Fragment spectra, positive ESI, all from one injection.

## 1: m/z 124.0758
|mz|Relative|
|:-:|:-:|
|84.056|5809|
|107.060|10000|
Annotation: Tentative composition C7H10NO+. This scan alone may not settle the call. RT 6.1 min.

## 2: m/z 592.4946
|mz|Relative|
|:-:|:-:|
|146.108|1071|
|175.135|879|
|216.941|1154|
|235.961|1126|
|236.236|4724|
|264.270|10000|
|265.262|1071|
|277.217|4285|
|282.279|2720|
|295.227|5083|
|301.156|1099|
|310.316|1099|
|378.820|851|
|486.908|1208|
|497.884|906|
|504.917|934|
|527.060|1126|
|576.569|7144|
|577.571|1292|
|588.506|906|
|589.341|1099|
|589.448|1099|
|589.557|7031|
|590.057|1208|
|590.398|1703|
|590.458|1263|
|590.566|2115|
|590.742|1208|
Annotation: Tentative composition C36H66NO5+. Some main peaks are unassigned, so the spectrum may be mixed. RT 9.0 min.

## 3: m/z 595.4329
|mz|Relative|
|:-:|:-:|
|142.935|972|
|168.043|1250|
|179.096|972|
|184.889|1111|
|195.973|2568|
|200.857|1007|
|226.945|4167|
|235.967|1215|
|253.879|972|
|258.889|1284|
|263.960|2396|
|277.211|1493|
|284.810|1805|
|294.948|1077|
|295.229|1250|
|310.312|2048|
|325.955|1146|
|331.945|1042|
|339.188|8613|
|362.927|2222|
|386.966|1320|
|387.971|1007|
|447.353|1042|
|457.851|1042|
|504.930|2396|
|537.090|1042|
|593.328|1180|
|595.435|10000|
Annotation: Tentative composition C36H60NaO5+. This ion alone may not settle the call. Some main peaks are unassigned, so the spectrum may be mixed. RT 9.3 min.

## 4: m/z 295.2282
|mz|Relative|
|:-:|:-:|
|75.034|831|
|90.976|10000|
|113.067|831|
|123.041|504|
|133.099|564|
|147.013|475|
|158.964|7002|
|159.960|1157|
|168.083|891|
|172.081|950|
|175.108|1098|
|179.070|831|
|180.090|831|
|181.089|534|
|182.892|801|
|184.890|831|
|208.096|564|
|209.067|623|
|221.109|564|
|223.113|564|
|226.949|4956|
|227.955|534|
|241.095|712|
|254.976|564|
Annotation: Tentative composition C18H31O3+. This spectrum alone may not be enough to confirm it. Some main peaks are unassigned, so the spectrum may be mixed. RT 9.3 min.

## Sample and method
Organism: Homo sapiens
Instrument: impact
Method: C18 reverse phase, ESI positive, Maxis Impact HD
Clinical group: healthy
Material: feces
Extract: ethanol-water (9:1)
Time: day 6
Project: Malawi Legume Study
Tags: Stool, metabolomics
Repository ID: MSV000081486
